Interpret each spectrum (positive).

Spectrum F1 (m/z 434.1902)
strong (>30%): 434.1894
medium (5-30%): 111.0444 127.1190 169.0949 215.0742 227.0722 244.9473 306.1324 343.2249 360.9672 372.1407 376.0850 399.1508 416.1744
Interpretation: Losses from the precursor: H2O + NH3 to 399.1508. Small ions: 111.0444 C6H7O2+. No formula scored well. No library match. Eluted at 0.6 min.

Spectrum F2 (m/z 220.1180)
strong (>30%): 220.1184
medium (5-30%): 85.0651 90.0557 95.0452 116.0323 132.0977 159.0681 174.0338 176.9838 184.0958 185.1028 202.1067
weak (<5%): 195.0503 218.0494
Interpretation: Tentatively pantothenic acid, CC(C)(CO)C(O)C(=O)NCCC(=O)O or a related isomer (C9H17NO5, [M+H]+). Eluted at 0.8 min.

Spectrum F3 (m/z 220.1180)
strong (>30%): 90.0552 [C3H8NO2+ (C6H10O3 lost)] 220.1172 [precursor]
medium (5-30%): 103.0778 116.0306 117.8773 184.0972 [C9H14NO3+ (2 H2O lost)] 202.1026 218.1031
weak (<5%): 86.0978 87.0807 [C5H11O+ (C4H7NO4 lost)] 88.0371 98.0231 [C4H4NO2+ (C5H14O3 lost)] 168.0263 190.9957
Interpretation: Likely pantothenic acid, CC(C)(CO)C(O)C(=O)NCCC(=O)O (C9H17NO5, [M+H]+). Likely class: Organooxygen compounds. This scan alone may not settle the call. Eluted at 0.9 min.
Possible structures for C9H17NO5 [M+H]+ (probability): pantothenic acid, CC(C)(CO)C(O)C(=O)NCCC(=O)O, p=0.87; none of these, p=0.13

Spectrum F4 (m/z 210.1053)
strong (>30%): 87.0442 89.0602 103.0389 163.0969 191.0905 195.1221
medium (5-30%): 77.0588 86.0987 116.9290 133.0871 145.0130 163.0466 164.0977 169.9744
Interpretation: No formula scored well. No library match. Eluted at 0.9 min.

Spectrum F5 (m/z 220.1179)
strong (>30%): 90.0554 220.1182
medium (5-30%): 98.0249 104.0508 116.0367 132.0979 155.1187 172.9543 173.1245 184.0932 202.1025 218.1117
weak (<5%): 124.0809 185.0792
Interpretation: Tentatively pantothenic acid, CC(C)(CO)C(O)C(=O)NCCC(=O)O or a related isomer (C9H17NO5, [M+H]+). Eluted at 0.9 min.

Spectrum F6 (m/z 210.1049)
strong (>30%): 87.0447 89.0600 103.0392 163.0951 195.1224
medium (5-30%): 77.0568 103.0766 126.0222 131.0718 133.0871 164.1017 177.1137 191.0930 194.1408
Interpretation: No formula scored well. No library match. Eluted at 0.9 min.

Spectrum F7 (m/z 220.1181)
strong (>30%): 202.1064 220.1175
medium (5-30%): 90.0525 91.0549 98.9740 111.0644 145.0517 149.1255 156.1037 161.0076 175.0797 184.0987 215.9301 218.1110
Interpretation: Likely formula C9H17NO5 ([M+H]+, ion C9H18NO5+). Eluted at 0.9 min.

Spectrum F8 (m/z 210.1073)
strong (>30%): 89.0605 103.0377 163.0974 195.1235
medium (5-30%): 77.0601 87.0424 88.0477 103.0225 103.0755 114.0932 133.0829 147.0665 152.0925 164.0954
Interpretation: Small ions: 77.0601 C3H9O2+. No formula scored well. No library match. Eluted at 0.9 min.

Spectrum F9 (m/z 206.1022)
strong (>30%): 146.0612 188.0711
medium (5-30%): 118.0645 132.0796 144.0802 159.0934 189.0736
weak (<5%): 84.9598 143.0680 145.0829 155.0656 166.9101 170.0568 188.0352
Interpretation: Small ions: 132.0796 C9H10N+. No formula scored well. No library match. Eluted at 1.3 min.

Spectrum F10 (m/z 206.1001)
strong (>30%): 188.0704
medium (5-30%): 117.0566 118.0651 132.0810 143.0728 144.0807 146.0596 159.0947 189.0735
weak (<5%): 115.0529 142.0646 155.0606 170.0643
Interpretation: Small ions: 144.0807 C10H10N+, 132.0810 C9H10N+, 118.0651 C8H8N+. No formula scored well. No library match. Eluted at 1.3 min.

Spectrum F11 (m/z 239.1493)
strong (>30%): 89.0595 [C4H9O2+ (piece *CCOCCO)] 133.0863 239.1485 [precursor]
medium (5-30%): 88.0429 151.0976 177.1126 178.1164 187.0949 188.9273 195.1192 196.1259
weak (<5%): 223.0812
Interpretation: Likely pentaethylene glycol, OCCOCCOCCOCCOCCO (C10H22O6, [M+H]+). Likely class: Organooxygen compounds. This scan alone may not settle the call. Eluted at 1.7 min.
Possible structures for C10H22O6 [M+H]+ (probability): pentaethylene glycol, OCCOCCOCCOCCOCCO, p=0.86; none of these, p=0.14

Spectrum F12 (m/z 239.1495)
strong (>30%): 89.0599 [C4H9O2+ (piece *CCOCCO)] 133.0857 239.1495 [precursor]
medium (5-30%): 107.0709 [C4H11O3+ (piece *OCCOCCO)] 151.0963 [C6H15O4+ (piece *OCCOCCOCCO)] 177.1120 195.1232 [C8H19O5+ (C2H4O lost)]
weak (<5%): 90.0626 134.0879
Interpretation: Likely pentaethylene glycol, OCCOCCOCCOCCOCCO (C10H22O6, [M+H]+). Likely class: Organooxygen compounds. Eluted at 1.8 min.
Possible structures for C10H22O6 [M+H]+ (probability): pentaethylene glycol, OCCOCCOCCOCCOCCO, p=0.75; none of these, p=0.25

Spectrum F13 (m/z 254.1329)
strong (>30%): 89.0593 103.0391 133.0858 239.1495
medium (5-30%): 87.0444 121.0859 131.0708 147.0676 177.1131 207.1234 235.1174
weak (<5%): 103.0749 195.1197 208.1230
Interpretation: Small ions: 121.0859 C5H13O3+, 103.0391 C4H7O3+, 89.0593 C4H9O2+. No formula scored well. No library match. Eluted at 1.8 min.

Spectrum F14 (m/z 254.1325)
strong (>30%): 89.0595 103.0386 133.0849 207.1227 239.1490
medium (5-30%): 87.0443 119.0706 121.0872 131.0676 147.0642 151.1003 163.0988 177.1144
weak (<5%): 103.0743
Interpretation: Small ions: 103.0386 C4H7O3+, 89.0595 C4H9O2+. No formula scored well. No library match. Eluted at 1.8 min.

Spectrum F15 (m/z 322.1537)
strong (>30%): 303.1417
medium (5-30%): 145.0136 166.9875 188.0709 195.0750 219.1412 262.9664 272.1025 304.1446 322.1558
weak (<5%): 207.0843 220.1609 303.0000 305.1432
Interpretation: Ion formula probably C19H20N3O2+. This scan alone may not settle the call. Eluted at 1.9 min.

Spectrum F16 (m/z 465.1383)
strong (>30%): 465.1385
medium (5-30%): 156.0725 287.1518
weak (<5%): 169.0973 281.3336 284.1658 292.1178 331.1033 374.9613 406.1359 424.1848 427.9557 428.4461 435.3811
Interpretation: Ion formula probably C20H26NaO11+. This scan alone may not settle the call. Eluted at 2.1 min.

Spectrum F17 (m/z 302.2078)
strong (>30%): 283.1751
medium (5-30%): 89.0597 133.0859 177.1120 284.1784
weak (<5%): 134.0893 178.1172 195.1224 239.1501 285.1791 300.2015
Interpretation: Probably not a sample metabolite as such: magnesium adduct ion, MgC16H31O2Na+. Eluted at 2.1 min.

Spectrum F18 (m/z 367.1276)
strong (>30%): 321.1225 [C19H17N2O3+ (CH2O2 lost)]
medium (5-30%): 181.0401 189.0455 207.0548 [C13H7N2O+ (C7H12O4 lost)] 233.0668 [C12H11NO4+•] 251.0821 [C15H11N2O2+ (C5H8O3 lost)] 277.0965 [C17H13N2O2+ (C3H6O3 lost)] 278.1044 322.1242
weak (<5%): 191.0864 215.0597 295.1060 339.8721 347.1519
Interpretation: Ion formula probably C20H19N2O5+. This scan alone may not settle the call. Eluted at 2.1 min.

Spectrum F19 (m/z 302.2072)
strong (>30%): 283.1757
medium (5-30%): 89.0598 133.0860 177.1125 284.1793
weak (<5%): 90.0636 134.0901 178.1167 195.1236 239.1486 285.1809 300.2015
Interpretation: Probably not a sample metabolite as such: magnesium adduct ion, MgC16H31O2Na+. Eluted at 2.1 min.

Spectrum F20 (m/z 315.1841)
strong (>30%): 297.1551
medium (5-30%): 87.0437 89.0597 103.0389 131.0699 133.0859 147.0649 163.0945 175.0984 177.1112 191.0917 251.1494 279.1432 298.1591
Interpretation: Probably not a sample metabolite as such: magnesium adduct ion, MgC15H31O3S+. Eluted at 2.1 min.

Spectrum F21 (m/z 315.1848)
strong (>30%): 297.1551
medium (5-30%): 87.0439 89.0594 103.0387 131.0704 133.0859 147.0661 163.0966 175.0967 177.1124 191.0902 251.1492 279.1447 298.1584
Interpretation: Probably not a sample metabolite as such: magnesium adduct ion, MgC15H31O3S+. Eluted at 2.1 min.

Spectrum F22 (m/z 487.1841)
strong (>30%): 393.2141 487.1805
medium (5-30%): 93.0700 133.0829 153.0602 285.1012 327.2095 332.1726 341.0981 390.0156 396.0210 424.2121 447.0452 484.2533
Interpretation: Small ions: 93.0700 C7H9+. No formula scored well. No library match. Eluted at 2.2 min.

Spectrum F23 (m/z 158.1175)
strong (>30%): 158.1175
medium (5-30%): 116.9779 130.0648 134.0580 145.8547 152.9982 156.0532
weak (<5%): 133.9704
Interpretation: Ion formula probably C8H16NO2+. Eluted at 2.3 min.

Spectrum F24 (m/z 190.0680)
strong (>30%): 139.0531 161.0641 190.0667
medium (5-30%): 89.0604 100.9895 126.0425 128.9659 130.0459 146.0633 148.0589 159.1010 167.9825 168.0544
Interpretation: Losses from the precursor: C2H4O2 to 130.0459. Small ions: 89.0604 C4H9O2+. No formula scored well. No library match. Eluted at 2.4 min.

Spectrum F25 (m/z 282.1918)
strong (>30%): 89.0598 [C4H9O2+ (C8H19NO4 lost)] 282.1904 [precursor]
medium (5-30%): 128.1076 [C7H14NO+ (C5H14O5 lost)] 133.0866 166.9525 177.1127 178.1171 182.0708 201.0487 265.1642 [C12H25O6+ (NH3 lost)]
weak (<5%): 111.0827 133.0083 177.1626 278.9505
Interpretation: Ion formula C12H28NO6+; adduct and structure open. This scan alone may not settle the call. Eluted at 2.4 min.
Possible structures (probability): 18-Crown-6, C1COCCOCCOCCOCCOCCO1 as [M+NH4]+, p=0.30; NCCOCCOCCOCCOCCOCCO as [M+H]+, p=0.05; none of these, p=0.65

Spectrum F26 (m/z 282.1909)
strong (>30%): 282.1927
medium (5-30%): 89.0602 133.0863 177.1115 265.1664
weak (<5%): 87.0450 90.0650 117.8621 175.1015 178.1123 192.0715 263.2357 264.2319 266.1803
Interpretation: Small ions: 89.0602 C4H9O2+. No formula scored well. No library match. Eluted at 2.4 min.

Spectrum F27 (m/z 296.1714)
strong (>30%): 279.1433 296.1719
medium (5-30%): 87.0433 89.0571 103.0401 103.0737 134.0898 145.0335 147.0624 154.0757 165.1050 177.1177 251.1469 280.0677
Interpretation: Ion formula C12H26NO7+; adduct and structure open. This scan alone may not settle the call. Eluted at 2.4 min.

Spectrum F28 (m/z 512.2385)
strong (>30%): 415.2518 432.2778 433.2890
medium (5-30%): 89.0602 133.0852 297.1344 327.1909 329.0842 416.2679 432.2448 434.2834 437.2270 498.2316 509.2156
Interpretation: Ion formula probably C18H42NO13S+. This scan alone may not settle the call. Eluted at 2.4 min.

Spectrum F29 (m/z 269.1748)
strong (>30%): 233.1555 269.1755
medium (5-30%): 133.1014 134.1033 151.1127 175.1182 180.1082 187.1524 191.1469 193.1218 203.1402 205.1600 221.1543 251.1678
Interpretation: Ion formula C15H25O4+; adduct and structure open. Eluted at 2.4 min.

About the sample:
Species: Homo sapiens
Mass spectrometer: maXis impact HD
Study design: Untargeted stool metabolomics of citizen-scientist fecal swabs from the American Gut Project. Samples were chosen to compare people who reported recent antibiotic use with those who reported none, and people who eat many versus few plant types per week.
Extract: 90% ethanol-water
Method: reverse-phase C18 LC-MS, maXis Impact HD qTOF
Material: stool (fecal swab)
Data set: American Gut Phase 1 - Metabolomics
MassIVE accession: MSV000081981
